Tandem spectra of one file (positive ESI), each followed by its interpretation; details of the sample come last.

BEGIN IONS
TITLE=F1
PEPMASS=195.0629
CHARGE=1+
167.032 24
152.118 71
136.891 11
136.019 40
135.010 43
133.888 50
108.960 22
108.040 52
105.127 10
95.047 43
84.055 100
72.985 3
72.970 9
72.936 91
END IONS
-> Tentative composition C8H12NaO4+. Another ion of the same compound would help confirm this. Much of the strong signal is not assigned to this ion. It comes off at 9.2 min.

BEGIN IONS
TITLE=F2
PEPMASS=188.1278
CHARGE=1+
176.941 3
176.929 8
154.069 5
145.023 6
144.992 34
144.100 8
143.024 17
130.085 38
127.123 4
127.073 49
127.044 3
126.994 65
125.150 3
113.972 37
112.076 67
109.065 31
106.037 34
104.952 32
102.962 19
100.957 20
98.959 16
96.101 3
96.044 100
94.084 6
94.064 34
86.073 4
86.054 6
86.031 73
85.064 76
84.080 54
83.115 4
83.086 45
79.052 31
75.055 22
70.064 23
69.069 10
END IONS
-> Likely formula C9H17NO3 ([M+H]+, ion C9H18NO3+). It comes off at 9.2 min.

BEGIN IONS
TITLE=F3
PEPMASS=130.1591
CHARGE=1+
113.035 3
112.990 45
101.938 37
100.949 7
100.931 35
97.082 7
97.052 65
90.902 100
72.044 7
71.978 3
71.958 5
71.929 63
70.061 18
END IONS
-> Tentative composition C8H20N+. Much of the strong signal is not assigned to this ion. It comes off at 9.3 min.

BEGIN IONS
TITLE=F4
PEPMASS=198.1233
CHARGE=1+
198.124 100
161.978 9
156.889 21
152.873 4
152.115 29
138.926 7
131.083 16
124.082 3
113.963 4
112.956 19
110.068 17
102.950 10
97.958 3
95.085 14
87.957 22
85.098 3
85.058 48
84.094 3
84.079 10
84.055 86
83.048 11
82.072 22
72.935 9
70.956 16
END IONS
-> Tentative composition C9H16N3O2+. It comes off at 9.3 min.

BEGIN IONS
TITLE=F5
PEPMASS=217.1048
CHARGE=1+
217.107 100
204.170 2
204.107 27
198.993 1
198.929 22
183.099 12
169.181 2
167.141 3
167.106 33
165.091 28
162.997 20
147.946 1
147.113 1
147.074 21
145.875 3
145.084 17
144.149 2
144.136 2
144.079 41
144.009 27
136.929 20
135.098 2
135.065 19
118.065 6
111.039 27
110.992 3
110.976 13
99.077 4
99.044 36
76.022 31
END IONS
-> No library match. No confident formula. By mass alone: 118.065 C8H8N+. It comes off at 9.3 min.

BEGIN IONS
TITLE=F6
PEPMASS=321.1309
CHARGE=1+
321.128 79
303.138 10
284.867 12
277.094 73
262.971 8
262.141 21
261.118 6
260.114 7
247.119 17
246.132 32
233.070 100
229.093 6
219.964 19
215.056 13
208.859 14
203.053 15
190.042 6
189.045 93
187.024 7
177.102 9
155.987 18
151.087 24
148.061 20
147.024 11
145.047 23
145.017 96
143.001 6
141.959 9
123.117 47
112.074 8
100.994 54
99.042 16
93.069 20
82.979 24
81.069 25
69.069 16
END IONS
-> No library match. No confident formula. By mass alone: 123.117 C9H15+, 93.069 C7H9+, 81.069 C6H9+, 69.069 C5H9+. It comes off at 9.4 min.

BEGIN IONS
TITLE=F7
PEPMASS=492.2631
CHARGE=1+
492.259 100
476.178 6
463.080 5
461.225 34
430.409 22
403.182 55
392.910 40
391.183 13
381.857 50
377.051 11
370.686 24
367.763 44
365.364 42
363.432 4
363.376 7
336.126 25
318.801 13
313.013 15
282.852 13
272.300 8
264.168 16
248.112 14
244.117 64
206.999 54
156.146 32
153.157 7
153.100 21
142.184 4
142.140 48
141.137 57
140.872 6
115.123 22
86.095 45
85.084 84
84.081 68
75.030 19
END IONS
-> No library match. No confident formula. By mass alone: 115.123 C6H15N2+, 84.081 C5H10N+. Possible markers: 84.081 (lysine or pipecolate immonium). It comes off at 9.4 min.

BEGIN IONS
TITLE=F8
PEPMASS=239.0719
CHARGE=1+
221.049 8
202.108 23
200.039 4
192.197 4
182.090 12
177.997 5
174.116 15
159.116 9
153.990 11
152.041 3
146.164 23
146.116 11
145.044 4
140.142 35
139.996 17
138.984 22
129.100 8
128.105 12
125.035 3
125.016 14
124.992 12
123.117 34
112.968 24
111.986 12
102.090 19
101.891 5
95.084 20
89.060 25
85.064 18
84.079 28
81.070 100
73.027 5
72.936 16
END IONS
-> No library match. No confident formula. By mass alone: 159.116 C12H15+, 89.060 C4H9O2+, 81.070 C6H9+. Possible markers: 89.060 (polyethylene glycol unit). It comes off at 9.4 min.

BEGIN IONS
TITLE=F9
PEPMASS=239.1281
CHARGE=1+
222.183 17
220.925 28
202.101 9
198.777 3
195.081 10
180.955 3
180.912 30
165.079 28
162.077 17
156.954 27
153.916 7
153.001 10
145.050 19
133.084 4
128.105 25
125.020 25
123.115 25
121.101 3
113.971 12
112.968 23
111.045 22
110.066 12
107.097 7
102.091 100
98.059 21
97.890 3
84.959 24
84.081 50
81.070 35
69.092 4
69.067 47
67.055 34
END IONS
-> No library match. No confident formula. By mass alone: 84.081 C5H10N+, 81.070 C6H9+, 67.055 C5H7+. Possible markers: 84.081 (lysine or pipecolate immonium). It comes off at 9.4 min.

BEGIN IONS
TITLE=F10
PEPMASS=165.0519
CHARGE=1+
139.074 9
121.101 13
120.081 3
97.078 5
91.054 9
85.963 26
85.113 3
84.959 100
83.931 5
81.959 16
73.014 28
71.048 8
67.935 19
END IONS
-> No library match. No confident formula. It comes off at 9.4 min.

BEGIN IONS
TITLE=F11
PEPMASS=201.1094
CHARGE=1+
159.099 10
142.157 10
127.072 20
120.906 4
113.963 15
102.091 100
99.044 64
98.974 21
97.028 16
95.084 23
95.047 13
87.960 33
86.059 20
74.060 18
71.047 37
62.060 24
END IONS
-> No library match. No confident formula. Precursor loses C2H2O to 159.099. By mass alone: 62.060 C2H8NO+. It comes off at 9.5 min.

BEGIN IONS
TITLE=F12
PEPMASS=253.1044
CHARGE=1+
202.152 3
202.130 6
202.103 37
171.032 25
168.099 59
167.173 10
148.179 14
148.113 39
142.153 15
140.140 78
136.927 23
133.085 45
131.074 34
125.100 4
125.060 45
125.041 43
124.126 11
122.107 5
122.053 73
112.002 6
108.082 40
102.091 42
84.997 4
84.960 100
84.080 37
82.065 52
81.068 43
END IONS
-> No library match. No confident formula. By mass alone: 84.080 C5H10N+, 82.065 C5H8N+. Possible markers: 84.080 (lysine or pipecolate immonium). It comes off at 9.5 min.

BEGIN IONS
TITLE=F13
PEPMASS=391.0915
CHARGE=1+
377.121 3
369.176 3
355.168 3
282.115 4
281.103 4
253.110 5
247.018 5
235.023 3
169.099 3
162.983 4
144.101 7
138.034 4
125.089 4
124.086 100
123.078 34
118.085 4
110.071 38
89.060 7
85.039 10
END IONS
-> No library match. Formula candidates: C13H19N4O8S+ (84% of fragment height). By mass alone: 124.086 C6H10N3+, 110.071 C5H8N3+, 89.060 C4H9O2+, 85.039 C3H5N2O+. Possible markers: 110.071 (histidine immonium). It comes off at 9.5 min.

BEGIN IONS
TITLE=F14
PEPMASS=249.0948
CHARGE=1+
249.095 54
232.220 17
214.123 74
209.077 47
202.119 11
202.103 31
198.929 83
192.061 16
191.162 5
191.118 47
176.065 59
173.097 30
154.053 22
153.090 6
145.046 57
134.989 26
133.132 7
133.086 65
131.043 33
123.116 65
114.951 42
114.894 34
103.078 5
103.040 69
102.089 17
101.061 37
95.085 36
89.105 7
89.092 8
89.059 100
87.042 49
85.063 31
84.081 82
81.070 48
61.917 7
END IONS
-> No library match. No confident formula. Precursor loses C6H10O5 to 87.042. By mass alone: 133.086 C6H13O3+, 123.116 C9H15+, 95.085 C7H11+, 89.059 C4H9O2+, 84.081 C5H10N+, 81.070 C6H9+. Possible markers: 133.086 (polyethylene glycol unit), 89.059 (polyethylene glycol unit), 84.081 (lysine or pipecolate immonium). It comes off at 9.5 min.

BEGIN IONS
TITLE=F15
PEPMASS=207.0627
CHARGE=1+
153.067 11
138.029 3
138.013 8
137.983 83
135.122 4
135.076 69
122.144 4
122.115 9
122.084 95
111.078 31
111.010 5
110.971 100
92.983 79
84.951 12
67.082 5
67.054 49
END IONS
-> Tentative composition C9H12NaO4+. This scan alone may not settle the call. Much of the strong signal is not assigned to this ion. It comes off at 9.6 min.

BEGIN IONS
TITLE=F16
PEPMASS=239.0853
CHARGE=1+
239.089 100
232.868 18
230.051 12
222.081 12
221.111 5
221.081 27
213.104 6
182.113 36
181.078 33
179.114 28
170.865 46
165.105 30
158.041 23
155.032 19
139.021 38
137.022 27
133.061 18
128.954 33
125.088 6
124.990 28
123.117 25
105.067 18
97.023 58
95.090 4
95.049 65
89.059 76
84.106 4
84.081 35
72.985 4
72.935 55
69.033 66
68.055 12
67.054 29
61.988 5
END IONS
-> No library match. Formula candidates: C11H15N2O2S+ (43% of fragment height). By mass alone: 123.117 C9H15+, 84.081 C5H10N+, 67.054 C5H7+. Possible markers: 84.081 (lysine or pipecolate immonium). It comes off at 9.6 min.

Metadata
Organism: Homo sapiens
MS platform: 6540 Q-TOF LC/MS
Preparation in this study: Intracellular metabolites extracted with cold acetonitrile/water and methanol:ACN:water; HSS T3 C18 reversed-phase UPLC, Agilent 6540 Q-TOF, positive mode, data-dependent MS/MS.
Run details: time: 16 h; material: MAIT cells (CD161+ TCR Va7.2+), intracellular extract; treatment: IL-12/IL-18 plus anti-CD3/CD28
Dataset: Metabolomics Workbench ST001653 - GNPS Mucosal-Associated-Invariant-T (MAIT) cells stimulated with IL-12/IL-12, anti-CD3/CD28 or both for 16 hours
